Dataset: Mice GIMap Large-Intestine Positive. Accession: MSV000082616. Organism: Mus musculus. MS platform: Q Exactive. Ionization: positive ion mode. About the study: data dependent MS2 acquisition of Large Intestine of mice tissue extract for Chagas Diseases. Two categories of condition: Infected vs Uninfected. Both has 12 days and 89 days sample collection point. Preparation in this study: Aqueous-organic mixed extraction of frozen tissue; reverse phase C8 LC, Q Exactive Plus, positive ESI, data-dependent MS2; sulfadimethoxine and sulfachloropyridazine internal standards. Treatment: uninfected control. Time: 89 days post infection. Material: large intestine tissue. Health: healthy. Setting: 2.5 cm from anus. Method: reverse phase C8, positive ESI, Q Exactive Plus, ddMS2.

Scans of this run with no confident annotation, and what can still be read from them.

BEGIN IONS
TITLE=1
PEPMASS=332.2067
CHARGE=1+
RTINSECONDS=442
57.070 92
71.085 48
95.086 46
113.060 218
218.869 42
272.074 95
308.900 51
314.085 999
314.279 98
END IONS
Fragments with one fitting formula: 113.060 C6H9O2+, 57.070 C4H9+. No formula scored well. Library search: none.

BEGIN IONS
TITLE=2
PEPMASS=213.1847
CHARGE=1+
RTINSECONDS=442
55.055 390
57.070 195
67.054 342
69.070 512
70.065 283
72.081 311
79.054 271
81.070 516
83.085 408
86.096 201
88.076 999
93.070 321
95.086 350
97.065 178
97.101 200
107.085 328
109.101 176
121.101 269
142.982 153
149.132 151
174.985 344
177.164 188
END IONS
Precursor loses 2 H2O to 177.164. Fragments with one fitting formula: 109.101 C8H13+, 97.101 C7H13+, 97.065 C6H9O+, 95.086 C7H11+, 83.085 C6H11+, 81.070 C6H9+, 69.070 C5H9+, 67.054 C5H7+, 57.070 C4H9+, 55.055 C4H7+. No formula scored well. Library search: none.

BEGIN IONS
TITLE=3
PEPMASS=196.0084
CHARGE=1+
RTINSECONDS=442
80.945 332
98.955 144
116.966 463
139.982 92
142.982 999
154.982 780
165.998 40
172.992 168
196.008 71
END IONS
Reads as inorganic or metal-containing ion.

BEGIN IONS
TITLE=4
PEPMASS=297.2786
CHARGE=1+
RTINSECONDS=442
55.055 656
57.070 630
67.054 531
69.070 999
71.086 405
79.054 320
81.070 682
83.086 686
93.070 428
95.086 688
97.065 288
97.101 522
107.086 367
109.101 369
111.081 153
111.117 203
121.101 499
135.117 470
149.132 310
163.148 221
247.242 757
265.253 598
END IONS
Tentatively the lipid FA 18:1 methyl ester (C19H36O2, [M+H]+).
Peaks:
m/z 265.253 C18H33O+ (loss of CH4O)
m/z 247.242 C18H31+ (loss of CH6O2)
m/z 163.148 C12H19+ (loss of C7H18O2)
m/z 149.132 C11H17+ (loss of C8H20O2)
m/z 135.117 C10H15+ (loss of C9H22O2)
m/z 121.101 C9H13+ (loss of C10H24O2)
m/z 111.117 C8H15+ (loss of C11H22O2)
m/z 111.081 C7H11O+ (loss of C12H26O)
m/z 109.101 C8H13+ (loss of C11H24O2)
m/z 107.086 C8H11+ (loss of C11H26O2)
m/z 97.101 C7H13+
m/z 97.065 C6H9O+
m/z 95.086 C7H11+
m/z 93.070 C7H9+
m/z 83.086 C6H11+
m/z 81.070 C6H9+
m/z 79.054 C6H7+
m/z 71.086 C5H11+
m/z 69.070 C5H9+
m/z 67.054 C5H7+
m/z 57.070 C4H9+
m/z 55.055 C4H7+

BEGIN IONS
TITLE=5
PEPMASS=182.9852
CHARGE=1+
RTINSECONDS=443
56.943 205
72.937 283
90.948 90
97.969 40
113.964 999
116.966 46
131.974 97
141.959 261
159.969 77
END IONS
Reads as inorganic or metal-containing ion.

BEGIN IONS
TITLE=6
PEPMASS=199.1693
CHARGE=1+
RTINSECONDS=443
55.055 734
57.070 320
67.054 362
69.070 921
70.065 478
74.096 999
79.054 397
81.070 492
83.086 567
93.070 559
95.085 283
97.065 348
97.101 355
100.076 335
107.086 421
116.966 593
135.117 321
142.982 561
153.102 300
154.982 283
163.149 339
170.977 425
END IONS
Precursor loses 2 H2O to 163.149. Fragments with one fitting formula: 97.101 C7H13+, 97.065 C6H9O+, 95.085 C7H11+, 83.086 C6H11+, 81.070 C6H9+, 69.070 C5H9+, 67.054 C5H7+, 57.070 C4H9+, 55.055 C4H7+. No formula scored well. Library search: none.

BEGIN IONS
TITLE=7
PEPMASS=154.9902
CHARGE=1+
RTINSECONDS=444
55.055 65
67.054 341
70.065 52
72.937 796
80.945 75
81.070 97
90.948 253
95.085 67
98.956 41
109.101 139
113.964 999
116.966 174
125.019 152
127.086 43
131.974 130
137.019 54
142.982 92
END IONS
Likely iron adduct ion: FeC4H7N2O+.

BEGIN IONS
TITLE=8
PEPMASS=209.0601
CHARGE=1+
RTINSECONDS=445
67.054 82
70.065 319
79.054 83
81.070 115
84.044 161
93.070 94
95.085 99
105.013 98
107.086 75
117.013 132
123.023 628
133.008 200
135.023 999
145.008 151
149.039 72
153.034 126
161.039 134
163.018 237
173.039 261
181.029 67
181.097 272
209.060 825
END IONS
Precursor loses 2 H2O to 173.039, C2H6O to 163.018. Fragments with one fitting formula: 84.044 C4H6NO+, 70.065 C4H8N+, 67.054 C5H7+. Commonly read as 84.044 (glutamate or glutamine fragment), 70.065 (proline immonium), though other structures fit. No formula scored well. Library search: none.

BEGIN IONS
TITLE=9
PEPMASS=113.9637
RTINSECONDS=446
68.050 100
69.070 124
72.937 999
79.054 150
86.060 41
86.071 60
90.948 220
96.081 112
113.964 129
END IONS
Likely iron adduct ion: FeC2H4NO+.

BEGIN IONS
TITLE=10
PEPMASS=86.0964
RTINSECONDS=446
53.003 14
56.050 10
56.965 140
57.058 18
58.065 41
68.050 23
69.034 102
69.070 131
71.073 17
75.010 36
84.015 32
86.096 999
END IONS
Composition C5H12N+; not identified further. Possibly formed in the source.

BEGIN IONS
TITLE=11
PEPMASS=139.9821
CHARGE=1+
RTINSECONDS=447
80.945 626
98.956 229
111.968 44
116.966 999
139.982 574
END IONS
Reads as inorganic or metal-containing ion.

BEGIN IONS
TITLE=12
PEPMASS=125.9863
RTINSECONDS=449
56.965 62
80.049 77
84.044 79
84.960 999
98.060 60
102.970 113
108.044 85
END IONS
Likely calcium adduct ion: CaC3H4NO2+.

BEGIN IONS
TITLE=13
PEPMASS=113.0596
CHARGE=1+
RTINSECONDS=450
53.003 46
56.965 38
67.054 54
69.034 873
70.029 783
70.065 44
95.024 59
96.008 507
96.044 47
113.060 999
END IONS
Composition C6H9O2+; not identified further.
